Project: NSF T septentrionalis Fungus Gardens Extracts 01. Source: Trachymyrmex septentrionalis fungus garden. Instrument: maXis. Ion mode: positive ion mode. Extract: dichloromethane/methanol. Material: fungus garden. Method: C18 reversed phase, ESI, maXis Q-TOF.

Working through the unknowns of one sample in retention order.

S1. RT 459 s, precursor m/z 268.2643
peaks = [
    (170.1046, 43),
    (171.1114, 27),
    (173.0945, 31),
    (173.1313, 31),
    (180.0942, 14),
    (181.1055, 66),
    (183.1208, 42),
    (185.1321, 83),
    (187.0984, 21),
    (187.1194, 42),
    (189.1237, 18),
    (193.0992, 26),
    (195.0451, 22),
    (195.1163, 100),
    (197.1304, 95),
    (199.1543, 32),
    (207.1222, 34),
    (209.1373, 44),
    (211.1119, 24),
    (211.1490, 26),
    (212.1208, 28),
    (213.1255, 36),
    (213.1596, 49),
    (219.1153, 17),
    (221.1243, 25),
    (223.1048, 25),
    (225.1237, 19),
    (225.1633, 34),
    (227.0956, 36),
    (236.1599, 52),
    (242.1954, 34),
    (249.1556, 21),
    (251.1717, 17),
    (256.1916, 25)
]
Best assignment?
Tentative composition C17H34NO+. This scan alone may not settle the call. Much of the strong signal is not assigned to this ion.

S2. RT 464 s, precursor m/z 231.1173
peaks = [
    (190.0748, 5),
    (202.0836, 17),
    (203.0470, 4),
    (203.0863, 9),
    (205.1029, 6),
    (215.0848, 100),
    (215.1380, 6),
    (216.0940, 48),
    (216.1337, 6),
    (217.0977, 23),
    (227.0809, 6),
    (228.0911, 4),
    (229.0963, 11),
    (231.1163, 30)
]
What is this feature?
Tentative composition C18H15+. May be an in-source fragment.

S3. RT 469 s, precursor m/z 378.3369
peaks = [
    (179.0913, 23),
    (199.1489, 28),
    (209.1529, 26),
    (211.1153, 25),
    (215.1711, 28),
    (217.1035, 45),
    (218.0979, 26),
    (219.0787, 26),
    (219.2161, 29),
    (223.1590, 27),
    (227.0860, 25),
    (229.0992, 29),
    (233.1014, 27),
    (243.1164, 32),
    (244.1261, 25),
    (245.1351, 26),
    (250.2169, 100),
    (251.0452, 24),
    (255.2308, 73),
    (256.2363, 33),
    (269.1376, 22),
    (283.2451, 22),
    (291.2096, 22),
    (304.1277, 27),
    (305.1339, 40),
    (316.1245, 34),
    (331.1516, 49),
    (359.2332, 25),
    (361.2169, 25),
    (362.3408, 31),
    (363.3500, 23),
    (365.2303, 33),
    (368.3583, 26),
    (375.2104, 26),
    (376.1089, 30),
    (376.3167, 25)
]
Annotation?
Fragments: 255.2308 C16H31O2+, 250.2169 C16H28NO+. Tentative composition C24H44NO2+. Much of the strong signal is not assigned to this ion.

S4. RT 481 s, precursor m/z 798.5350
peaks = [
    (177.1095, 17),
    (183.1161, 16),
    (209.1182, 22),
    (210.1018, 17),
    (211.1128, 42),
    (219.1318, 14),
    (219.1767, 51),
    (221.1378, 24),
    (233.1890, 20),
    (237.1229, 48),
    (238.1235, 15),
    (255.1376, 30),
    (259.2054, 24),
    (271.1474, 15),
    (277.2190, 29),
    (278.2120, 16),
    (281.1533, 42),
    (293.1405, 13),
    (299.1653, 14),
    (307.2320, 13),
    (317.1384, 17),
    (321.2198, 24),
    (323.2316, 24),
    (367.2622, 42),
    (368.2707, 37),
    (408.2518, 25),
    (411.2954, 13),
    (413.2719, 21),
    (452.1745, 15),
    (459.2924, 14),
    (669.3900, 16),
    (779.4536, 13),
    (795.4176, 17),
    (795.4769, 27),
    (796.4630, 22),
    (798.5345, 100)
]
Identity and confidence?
Tentative composition C42H79NaO10P+. What was isolated is the M+1 isotope of that ion.

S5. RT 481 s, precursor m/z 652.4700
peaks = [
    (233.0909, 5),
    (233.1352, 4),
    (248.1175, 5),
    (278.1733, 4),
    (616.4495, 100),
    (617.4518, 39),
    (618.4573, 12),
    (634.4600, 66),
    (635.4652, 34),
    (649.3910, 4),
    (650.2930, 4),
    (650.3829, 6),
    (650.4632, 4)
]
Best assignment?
Tentative composition C39H62N3O5+. This scan alone may not settle the call.

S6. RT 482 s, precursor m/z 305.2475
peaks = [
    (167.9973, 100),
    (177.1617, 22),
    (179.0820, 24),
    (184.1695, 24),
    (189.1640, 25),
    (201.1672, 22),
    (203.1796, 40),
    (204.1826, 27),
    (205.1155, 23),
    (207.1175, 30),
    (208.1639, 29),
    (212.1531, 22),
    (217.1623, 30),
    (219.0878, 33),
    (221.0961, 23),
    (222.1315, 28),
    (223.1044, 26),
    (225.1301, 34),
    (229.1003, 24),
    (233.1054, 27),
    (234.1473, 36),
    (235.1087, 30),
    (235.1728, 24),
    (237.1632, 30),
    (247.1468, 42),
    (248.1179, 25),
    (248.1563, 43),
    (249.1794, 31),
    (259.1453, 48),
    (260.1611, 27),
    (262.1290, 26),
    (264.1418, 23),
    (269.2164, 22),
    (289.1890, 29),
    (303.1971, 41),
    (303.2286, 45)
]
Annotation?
Fragment formulas: 203.1796 C15H23+, 189.1640 C14H21+. Tentative composition C20H33O2+. Much of the strong signal is not assigned to this ion.

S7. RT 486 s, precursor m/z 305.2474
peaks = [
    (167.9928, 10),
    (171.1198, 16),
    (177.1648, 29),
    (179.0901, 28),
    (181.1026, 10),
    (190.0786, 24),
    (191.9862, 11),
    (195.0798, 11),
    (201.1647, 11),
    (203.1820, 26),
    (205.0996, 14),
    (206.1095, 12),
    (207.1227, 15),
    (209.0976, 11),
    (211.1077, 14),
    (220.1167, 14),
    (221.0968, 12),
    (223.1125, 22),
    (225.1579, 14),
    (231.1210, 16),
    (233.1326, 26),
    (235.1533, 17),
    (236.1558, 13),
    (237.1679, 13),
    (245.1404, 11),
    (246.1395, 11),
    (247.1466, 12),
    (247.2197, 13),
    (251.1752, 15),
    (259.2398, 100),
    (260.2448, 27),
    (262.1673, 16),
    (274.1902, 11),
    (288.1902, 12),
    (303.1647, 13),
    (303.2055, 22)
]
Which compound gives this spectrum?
Tentative composition C20H33O2+. Much of the strong signal is not assigned to this ion.

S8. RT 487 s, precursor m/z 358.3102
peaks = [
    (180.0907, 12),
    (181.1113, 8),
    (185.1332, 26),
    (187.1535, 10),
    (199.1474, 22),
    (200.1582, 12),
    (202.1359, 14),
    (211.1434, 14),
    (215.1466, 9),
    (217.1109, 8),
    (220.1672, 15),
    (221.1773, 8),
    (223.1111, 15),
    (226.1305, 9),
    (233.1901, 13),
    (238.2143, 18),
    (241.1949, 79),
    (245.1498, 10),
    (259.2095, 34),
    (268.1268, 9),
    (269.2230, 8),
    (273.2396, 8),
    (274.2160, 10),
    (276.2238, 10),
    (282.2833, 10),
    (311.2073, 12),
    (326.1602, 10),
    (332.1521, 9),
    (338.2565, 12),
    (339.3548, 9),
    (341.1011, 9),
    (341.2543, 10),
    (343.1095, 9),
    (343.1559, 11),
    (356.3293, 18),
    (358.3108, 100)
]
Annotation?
Main product ions: 241.1949 C18H25+, 199.1474 C15H19+, 185.1332 C14H17+. Tentative composition C24H40NO+.

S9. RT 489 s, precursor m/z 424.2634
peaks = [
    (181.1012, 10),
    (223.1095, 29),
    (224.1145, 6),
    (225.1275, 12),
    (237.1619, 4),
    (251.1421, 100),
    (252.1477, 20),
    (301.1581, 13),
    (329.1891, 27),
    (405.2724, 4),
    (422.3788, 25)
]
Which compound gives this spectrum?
Fragments: 329.1891 C24H25O+, 301.1581 C22H21O+, 251.1421 C18H19O+, 225.1275 C16H17O+, 181.1012 C14H13+. C30H34NO+; most likely C30H30O as [M+NH4]+. No structure assigned.
Chance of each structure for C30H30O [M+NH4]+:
  2,4,6-tris(1-phenylethyl)phenol, CC(c1ccccc1)c1cc(C(C)c2ccccc2)c(O)c(C(C)c2ccccc2)c1: 29%
  2,3,6-tris(1-phenylethyl)phenol, CC(c1ccccc1)c1ccc(C(C)c2ccccc2)c(C(C)c2ccccc2)c1O: 8%
  2,4,5-tris(1-phenylethyl)phenol, CC(c1ccccc1)c1cc(C(C)c2ccccc2)c(C(C)c2ccccc2)cc1O: 7%
  none of these: 56%

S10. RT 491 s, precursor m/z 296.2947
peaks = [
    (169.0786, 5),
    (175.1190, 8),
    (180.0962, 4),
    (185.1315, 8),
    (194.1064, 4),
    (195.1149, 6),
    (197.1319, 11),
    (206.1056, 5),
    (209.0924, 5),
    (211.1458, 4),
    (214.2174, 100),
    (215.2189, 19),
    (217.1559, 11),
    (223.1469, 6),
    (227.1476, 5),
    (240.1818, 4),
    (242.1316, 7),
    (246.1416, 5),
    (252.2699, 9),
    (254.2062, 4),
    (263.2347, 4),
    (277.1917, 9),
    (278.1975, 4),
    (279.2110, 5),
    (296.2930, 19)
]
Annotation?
C19H38NO+; most likely C19H37NO as [M+H]+. No structure assigned.

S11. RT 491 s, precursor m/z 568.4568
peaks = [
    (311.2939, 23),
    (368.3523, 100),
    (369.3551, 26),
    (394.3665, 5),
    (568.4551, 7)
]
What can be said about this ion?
Fragments: 368.3523 C23H46NO2+, 311.2939 C20H39O2+. C33H62NO6+; most likely C33H61NO6 as [M+H]+. No structure assigned.
Chance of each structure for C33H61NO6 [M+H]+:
  CCCCCCCCCCCCCCCCCC(=O)OCCN1C(C)(C)CC(OC(=O)CCC(=O)O)CC1(C)C (in silico): 21%
  none of these: 79%

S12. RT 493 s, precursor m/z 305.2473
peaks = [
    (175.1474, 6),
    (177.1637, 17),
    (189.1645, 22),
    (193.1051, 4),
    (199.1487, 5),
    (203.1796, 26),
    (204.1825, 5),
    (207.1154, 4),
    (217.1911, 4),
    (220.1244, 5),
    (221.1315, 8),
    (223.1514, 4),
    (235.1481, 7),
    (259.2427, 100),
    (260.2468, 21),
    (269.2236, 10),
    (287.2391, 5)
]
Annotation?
C20H33O2+; most likely C20H32O2 as [M+H]+. No structure assigned. This scan alone may not settle the call.
Chance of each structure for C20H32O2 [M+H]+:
  8(14)-Abietenic acid, CC(C)C1C=C2CCC3C(C)(C(=O)O)CCCC3(C)C2CC1: 16%
  CCC1(C)C=C2CCC3C(C)(C(=O)O)CCCC3(C)C2CC1: 4%
  8-Abietenic acid, CC(C)C1CCC2=C(CCC3C(C)(C(=O)O)CCCC23C)C1: 4%
  none of these: 76%

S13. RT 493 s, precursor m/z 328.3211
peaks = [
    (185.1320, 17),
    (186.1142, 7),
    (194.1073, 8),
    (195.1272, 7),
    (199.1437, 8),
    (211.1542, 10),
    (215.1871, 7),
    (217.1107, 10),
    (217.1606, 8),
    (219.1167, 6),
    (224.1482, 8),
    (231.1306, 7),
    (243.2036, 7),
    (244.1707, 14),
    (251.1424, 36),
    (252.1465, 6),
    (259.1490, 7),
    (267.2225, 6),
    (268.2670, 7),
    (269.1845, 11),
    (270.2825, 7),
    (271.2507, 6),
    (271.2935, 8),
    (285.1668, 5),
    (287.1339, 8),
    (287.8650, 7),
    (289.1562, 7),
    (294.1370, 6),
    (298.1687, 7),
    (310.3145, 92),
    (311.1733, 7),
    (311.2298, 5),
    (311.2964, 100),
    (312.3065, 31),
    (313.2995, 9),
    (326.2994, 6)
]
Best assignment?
Ion formula C20H42NO2+; adduct and structure open.

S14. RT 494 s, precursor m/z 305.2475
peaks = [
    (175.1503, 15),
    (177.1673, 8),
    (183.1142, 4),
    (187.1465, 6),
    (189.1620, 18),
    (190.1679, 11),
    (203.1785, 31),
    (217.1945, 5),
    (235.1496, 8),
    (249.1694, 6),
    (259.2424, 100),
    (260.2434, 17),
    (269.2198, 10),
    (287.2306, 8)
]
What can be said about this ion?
C20H33O2+; most likely C20H32O2 as [M+H]+. No structure assigned. This scan alone may not settle the call.
Chance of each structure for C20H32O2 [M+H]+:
  8(14)-Abietenic acid, CC(C)C1C=C2CCC3C(C)(C(=O)O)CCCC3(C)C2CC1: 16%
  CCC1(C)C=C2CCC3C(C)(C(=O)O)CCCC3(C)C2CC1: 4%
  8-Abietenic acid, CC(C)C1CCC2=C(CCC3C(C)(C(=O)O)CCCC23C)C1: 4%
  none of these: 76%

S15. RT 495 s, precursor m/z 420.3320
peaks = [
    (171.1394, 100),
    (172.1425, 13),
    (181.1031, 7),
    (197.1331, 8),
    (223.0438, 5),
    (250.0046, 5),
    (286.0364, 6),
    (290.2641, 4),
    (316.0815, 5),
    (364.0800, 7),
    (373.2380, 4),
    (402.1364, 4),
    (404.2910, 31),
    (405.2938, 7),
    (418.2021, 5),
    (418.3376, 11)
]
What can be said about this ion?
Tentative composition C22H46NO6+. This scan alone may not settle the call.

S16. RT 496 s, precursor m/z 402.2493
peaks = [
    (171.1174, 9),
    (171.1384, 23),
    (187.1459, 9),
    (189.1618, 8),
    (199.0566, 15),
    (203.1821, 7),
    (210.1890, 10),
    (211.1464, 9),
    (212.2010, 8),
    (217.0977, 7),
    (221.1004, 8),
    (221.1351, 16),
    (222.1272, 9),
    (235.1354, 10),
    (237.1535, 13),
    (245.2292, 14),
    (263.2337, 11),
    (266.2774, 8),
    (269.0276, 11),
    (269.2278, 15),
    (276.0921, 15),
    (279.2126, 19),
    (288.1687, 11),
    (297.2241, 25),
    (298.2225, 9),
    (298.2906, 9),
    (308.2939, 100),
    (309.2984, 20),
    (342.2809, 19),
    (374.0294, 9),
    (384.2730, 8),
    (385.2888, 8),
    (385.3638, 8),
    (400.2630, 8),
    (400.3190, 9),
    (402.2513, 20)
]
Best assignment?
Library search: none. No confident formula.
